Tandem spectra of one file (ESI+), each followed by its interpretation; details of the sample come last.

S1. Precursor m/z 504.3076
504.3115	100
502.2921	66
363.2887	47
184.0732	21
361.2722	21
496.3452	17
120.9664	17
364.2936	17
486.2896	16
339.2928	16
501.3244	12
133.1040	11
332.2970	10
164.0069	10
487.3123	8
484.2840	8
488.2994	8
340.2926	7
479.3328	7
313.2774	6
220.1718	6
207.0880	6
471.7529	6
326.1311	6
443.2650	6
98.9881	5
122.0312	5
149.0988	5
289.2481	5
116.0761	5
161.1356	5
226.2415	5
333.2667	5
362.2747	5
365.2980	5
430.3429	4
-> Ion formula probably C25H47NO7P+. RT = 7.5 min

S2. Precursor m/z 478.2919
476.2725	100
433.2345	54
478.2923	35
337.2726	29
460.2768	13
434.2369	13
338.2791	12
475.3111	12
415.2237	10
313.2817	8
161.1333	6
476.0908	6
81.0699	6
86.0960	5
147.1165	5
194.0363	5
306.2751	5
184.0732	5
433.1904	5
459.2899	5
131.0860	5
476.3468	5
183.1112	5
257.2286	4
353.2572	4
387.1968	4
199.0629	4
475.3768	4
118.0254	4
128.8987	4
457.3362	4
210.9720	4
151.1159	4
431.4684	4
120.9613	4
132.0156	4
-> Ion formula probably C23H45NO7P+. RT = 7.4 min

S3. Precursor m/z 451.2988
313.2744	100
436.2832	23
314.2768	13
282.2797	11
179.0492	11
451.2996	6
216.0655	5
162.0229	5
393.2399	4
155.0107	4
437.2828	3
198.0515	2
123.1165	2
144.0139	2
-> Ion formula probably C25H43N2O3S+. A better scan would help confirm this. RT = 7.5 min.
Assigned peaks: 451.2996: C25H43N2O3S+ precursor | 313.2744: C19H37O3+ (loss of C6H6N2S) | 282.2797: C18H36NO+ (loss of C7H7NO2S) | 216.0655: C12H10NO3+ | 162.0229: C5H8NO3S+
Structure candidates for C25H42N2O3S [M+H]+, most likely first: S-[(2E,6E,10E)-geranylgeranyl]-cysteinylglycine, CC(C)=CCCC(C)=CCCC(C)=CCCC(C)=CCSCC(N)C(=O)NCC(=O)O: 0.27 | none of these: 0.73

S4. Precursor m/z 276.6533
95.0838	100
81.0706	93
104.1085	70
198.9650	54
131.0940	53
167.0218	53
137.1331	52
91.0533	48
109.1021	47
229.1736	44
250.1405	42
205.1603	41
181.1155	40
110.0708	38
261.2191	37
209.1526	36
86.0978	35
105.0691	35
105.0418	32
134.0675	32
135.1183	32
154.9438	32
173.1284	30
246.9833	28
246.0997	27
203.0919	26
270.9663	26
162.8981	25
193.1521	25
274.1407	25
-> Formula: undetermined. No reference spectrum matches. RT = 7.5 min

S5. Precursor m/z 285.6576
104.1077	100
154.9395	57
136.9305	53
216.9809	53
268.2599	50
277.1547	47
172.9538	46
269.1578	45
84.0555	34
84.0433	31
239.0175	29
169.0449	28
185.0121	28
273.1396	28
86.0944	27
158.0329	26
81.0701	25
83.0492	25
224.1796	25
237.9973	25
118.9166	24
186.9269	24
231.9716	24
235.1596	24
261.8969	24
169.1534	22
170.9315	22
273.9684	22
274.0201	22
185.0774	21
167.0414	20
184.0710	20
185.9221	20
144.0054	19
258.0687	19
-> Fragments with one fitting formula: 81.0701 C6H9+. Formula: undetermined. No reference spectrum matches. RT = 7.5 min

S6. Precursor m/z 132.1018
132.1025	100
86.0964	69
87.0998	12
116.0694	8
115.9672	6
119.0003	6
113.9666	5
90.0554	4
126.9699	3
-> [M+H]+ of C6H13NO2; a weak lead is Leucine, CC(C)CC(N)C(=O)O or something close to it. A better scan would help confirm this. RT = 7.6 min.
Assigned peaks: 132.1025: C6H14NO2+ precursor | 90.0554: C3H8NO2+ (loss of C3H6) | 86.0964: C5H12N+ (loss of CH2O2)
Structure candidates for C6H13NO2 [M+H]+, most likely first: Leucine, CC(C)CC(N)C(=O)O: 0.57 | Isoleucine, CCC(C)C(N)C(=O)O: 0.06 | none of these: 0.37

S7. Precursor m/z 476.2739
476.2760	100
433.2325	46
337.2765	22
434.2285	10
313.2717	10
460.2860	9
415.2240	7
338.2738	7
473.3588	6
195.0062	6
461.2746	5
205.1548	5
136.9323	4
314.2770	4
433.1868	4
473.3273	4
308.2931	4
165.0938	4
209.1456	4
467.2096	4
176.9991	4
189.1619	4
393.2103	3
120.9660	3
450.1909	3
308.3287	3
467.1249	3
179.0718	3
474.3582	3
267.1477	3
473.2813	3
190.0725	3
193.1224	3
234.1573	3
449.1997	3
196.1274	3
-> A weak lead: LPE 16:0, C21H44NO7P, [M+Na]+. RT = 7.4 min.
Assigned peaks: 476.2760: C21H44NNaO7P+ precursor | 434.2285: C18H38NNaO7P+ (loss of C3H6) | 433.2325: C19H39NaO7P+ (loss of C2H5N) | 415.2240: C19H37NaO6P+ (loss of C2H7NO) | 313.2717: C19H37O3+ (loss of C2H7NNaO4P) | 193.1224: C12H17O2+

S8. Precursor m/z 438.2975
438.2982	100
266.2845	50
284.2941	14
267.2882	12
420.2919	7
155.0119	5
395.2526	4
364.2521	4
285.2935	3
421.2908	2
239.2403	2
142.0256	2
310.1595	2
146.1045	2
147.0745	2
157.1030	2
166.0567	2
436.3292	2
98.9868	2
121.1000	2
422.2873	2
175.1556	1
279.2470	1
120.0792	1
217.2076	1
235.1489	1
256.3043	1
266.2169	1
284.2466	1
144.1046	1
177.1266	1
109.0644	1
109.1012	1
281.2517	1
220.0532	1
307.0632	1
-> A weak lead: LPE O-16:1, C21H44NO6P, [M+H]+. A better scan would help confirm this. RT = 7.6 min.
Assigned peaks: 438.2982: C21H45NO6P+ precursor | 284.2941: C18H38NO+ (loss of C3H7O5P) | 266.2845: C18H36N+ (loss of C3H9O6P) | 142.0256: C2H9NO4P+

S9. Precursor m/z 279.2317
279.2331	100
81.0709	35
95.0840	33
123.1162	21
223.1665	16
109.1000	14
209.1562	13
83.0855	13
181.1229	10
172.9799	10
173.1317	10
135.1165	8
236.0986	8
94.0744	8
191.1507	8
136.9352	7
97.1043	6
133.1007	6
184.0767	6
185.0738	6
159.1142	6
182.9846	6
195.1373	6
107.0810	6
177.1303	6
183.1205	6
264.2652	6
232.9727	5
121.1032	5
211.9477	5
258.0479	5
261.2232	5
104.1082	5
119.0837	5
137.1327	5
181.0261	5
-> Ion formula C18H31O2+; adduct and structure open. RT = 7.5 min

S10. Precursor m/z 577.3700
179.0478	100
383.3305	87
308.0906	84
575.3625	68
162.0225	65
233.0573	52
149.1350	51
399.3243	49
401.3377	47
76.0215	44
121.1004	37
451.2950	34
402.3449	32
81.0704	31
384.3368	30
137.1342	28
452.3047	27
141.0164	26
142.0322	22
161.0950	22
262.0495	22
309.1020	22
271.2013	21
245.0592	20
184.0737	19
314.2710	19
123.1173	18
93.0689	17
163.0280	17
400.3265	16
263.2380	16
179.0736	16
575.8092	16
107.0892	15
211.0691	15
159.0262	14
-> Ion formula probably C33H53O8+. A better scan would help confirm this. RT = 7.3 min

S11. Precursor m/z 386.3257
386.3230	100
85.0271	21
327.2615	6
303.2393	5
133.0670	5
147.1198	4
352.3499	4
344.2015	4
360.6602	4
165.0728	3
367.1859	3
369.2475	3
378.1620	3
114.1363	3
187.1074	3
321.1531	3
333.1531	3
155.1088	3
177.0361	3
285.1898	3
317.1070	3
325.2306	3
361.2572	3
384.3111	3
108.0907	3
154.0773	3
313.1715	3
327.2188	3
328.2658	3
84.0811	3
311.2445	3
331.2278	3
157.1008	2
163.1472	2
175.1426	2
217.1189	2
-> Fragments with one fitting formula: 157.1008 C12H13+, 84.0811 C5H10N+. Formula: undetermined. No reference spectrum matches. RT = 7.6 min

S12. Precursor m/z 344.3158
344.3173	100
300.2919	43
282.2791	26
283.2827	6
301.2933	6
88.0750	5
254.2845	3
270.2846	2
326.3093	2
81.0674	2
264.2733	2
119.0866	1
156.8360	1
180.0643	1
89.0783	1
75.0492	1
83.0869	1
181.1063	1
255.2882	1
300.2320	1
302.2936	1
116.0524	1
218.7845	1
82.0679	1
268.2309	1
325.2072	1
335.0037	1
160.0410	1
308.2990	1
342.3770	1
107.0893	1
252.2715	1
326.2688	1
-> Ion formula C20H42NO3+; adduct and structure open. A better scan would help confirm this. RT = 7.4 min

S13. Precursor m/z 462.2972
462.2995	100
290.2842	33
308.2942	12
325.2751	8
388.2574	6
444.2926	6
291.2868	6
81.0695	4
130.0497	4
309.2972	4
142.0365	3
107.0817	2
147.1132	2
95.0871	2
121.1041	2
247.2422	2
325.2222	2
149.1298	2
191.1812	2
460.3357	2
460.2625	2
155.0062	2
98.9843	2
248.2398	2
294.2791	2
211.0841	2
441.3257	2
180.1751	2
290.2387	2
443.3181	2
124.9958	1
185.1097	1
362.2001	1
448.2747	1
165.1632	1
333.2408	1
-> Ion formula probably C23H45NO6P+. RT = 7.4 min.
Assigned peaks: 462.2995: C23H45NO6P+ precursor | 333.2408: C21H33O3+ (loss of C2H12NO3P) | 325.2751: C20H37O3+ (loss of C3H8NO3P) | 308.2942: C20H38NO+ (loss of C3H7O5P) | 294.2791: C19H36NO+ (loss of C4H9O5P) | 290.2842: C20H36N+ (loss of C3H9O6P) | 247.2422: C18H31+ | 180.1751: C12H22N+ | 165.1632: C12H21+ | 130.0497: C5H8NO3+ | 98.9843: H4O4P+ | 81.0695: C6H9+

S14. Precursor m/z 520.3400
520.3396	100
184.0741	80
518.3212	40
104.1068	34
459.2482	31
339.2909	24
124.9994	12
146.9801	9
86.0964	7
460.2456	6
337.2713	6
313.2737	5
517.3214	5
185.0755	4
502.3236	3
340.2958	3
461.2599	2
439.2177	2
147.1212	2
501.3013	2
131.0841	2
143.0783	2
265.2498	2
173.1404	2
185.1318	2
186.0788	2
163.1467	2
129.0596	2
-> C26H51NO7P+; most likely C26H50NO7P as [M+H]+. No structure assigned. RT = 7.4 min.
Assigned peaks: 520.3396: C26H51NO7P+ precursor | 339.2909: C21H39O3+ (loss of C5H12NO4P) | 337.2713: C21H37O3+ (loss of C5H14NO4P) | 313.2737: C19H37O3+ | 184.0741: C5H15NO4P+ | 124.9994: C2H6O4P+ | 104.1068: C5H14NO+ | 86.0964: C5H12N+

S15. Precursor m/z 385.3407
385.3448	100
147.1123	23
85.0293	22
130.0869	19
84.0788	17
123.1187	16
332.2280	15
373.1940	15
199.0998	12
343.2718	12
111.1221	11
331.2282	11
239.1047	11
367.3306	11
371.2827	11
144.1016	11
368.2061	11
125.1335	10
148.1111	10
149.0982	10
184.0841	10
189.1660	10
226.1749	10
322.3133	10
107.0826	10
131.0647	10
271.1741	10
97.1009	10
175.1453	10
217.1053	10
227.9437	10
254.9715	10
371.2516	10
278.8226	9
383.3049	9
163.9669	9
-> Ion formula C22H45N2O3+; adduct and structure open. A better scan would help confirm this. RT = 7.3 min

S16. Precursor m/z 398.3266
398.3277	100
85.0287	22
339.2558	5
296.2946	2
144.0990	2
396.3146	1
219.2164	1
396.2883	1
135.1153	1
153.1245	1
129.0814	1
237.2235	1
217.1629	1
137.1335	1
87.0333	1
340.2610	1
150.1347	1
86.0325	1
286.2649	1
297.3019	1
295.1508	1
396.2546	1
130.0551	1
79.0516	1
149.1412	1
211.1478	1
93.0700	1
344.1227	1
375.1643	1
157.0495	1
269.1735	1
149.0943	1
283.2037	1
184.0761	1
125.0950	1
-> Ion formula C23H44NO4+; adduct and structure open. Class: Fatty Acyls. A better scan would help confirm this. RT = 7.4 min.
Assigned peaks: 398.3277: C23H44NO4+ precursor | 296.2946: C19H38NO+ (loss of C4H6O3) | 85.0287: C4H5O2+

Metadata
Organism: Mus musculus
Instrument: maXis
Study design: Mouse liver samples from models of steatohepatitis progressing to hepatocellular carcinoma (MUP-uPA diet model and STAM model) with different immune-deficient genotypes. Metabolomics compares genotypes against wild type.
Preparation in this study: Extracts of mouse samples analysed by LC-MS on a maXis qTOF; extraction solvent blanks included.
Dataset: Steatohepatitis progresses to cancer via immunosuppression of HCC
